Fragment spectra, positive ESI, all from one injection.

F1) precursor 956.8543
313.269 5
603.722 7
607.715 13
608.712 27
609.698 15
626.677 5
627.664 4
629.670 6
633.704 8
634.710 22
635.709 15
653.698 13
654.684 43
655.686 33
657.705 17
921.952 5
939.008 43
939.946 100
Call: Tentative composition C61H112NO6+. What was isolated is the M+2 isotope of that ion. RT 71.8 min.

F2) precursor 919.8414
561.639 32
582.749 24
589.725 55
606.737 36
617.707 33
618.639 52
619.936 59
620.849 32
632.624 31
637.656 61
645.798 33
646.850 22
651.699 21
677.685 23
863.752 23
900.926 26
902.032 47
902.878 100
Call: Tentative composition C57H111N2O6+. This ion alone may not settle the call. RT 71.9 min.

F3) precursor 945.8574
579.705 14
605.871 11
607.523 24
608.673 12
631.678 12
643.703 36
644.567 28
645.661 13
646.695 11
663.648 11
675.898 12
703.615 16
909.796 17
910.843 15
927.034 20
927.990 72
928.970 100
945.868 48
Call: Tentative composition C59H113N2O6+. This ion alone may not settle the call. RT 71.9 min.

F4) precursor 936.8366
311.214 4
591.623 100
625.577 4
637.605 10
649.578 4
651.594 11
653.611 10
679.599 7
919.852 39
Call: Tentative composition C61H110NO5+. This scan alone may not settle the call. RT 72.0 min.

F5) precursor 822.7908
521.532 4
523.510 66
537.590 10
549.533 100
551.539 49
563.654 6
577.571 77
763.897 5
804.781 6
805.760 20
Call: Tentative composition C52H104NO5+. RT 72.0 min.

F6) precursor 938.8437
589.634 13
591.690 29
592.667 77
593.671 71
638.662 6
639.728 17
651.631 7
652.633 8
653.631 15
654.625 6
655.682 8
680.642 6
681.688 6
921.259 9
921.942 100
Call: Tentative composition C61H110NO5+. What was isolated is the M+2 isotope of that ion. RT 72.1 min.

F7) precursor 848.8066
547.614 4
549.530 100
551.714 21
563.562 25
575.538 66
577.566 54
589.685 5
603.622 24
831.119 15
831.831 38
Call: Tentative composition C54H106NO5+. RT 72.1 min.

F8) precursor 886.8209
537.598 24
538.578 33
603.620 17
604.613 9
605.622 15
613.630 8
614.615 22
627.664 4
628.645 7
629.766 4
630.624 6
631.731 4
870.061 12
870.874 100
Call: Tentative composition C57H108NO5+. This scan alone may not settle the call. RT 72.1 min.

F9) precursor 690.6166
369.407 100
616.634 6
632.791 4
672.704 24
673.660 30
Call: Tentatively the lipid CE 20:4 (C47H76O2, [M+NH4]+). This scan alone may not settle the call. RT 72.1 min.
Fragment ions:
369.407: C25H53O+

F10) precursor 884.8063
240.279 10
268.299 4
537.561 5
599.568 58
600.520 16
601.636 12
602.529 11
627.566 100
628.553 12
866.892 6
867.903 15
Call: Tentative composition C55H107NNaO5+. This ion alone may not settle the call. RT 72.2 min.

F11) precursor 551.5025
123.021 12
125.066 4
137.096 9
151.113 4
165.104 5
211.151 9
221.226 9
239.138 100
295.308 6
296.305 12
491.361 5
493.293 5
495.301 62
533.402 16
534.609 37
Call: Ion formula C35H67O4+; adduct and structure open. This scan alone may not settle the call. RT 72.2 min.

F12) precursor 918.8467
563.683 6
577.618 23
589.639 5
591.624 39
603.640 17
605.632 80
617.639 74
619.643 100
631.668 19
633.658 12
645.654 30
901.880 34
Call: Tentative composition C58H112NO6+. RT 72.2 min.

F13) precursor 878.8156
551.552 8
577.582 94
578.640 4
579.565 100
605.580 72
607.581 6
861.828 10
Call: Tentative composition C55H108NO6+. This scan alone may not settle the call. RT 72.2 min.

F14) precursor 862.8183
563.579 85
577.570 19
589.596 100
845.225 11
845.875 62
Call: Tentative composition C55H108NO5+. This scan alone may not settle the call. RT 72.3 min.

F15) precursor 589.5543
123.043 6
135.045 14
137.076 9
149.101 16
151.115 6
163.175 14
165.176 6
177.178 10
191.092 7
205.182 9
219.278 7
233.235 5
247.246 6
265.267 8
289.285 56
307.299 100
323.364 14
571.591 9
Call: Tentative composition C39H73O3+. RT 72.3 min.
Fragment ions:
307.299: C21H39O+
135.045: C8H7O2+

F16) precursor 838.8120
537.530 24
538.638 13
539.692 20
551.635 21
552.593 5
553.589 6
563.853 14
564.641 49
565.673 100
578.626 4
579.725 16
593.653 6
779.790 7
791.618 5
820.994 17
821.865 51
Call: Tentative composition C53H106NO5+. What was isolated is the M+2 isotope of that ion. RT 72.3 min.

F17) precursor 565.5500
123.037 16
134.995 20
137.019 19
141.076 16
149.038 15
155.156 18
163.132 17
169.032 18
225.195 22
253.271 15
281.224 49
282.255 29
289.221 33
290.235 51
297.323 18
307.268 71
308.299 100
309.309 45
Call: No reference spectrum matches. No formula scored well. Fragments with one fitting formula: 163.132 C8H19O3+, 141.076 C5H9N4O+. RT 72.3 min.

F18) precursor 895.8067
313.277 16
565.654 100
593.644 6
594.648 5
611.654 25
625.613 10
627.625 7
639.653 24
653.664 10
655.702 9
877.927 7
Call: Ion formula C59H107O5+; adduct and structure open. This scan alone may not settle the call. RT 72.3 min.

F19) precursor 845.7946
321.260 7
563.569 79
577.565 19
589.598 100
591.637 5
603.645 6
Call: Tentative composition C55H105O5+. This scan alone may not settle the call. Some main peaks are unassigned, so the spectrum may be mixed. RT 72.4 min.

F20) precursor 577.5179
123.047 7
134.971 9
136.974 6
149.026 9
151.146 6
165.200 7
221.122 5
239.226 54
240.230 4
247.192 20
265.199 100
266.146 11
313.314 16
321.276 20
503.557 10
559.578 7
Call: Tentative composition C37H69O4+. This scan alone may not settle the call. RT 72.5 min.

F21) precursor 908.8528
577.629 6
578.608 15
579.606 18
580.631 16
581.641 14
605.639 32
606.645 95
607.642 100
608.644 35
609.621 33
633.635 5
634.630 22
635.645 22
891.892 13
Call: Tentative composition C57H112NO6+. What was isolated is the M+2 isotope of that ion. RT 72.5 min.

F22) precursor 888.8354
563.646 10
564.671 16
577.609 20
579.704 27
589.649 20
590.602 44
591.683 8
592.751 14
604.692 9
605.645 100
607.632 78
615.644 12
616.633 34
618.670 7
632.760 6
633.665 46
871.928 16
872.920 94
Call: Tentative composition C57H110NO5+. This scan alone may not settle the call. RT 72.5 min.

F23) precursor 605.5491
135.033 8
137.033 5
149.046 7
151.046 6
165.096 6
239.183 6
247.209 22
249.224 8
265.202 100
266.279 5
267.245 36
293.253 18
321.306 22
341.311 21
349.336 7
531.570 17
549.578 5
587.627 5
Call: Tentative composition C39H73O4+. This scan alone may not settle the call. RT 72.5 min.

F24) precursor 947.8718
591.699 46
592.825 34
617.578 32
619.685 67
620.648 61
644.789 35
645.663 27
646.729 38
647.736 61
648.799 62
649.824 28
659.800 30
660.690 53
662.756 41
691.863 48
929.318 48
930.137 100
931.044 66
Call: Tentative composition C59H115N2O6+. This ion alone may not settle the call. RT 72.5 min.

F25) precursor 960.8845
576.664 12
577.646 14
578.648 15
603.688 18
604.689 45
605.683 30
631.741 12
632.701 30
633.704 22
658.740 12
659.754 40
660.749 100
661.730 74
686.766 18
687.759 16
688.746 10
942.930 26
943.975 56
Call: Ion formula C61H116NO6+; adduct and structure open. What was isolated is the M+2 isotope of that ion. RT 72.5 min.

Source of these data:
Species: Homo sapiens
Acquired on: LTQ Orbitrap Velos
Sample metadata: treatment: MERS-CoV delta35 mutant infection; time: 0 hours; method: lipidomics, positive mode; material: Calu-3 2B4 cells
Data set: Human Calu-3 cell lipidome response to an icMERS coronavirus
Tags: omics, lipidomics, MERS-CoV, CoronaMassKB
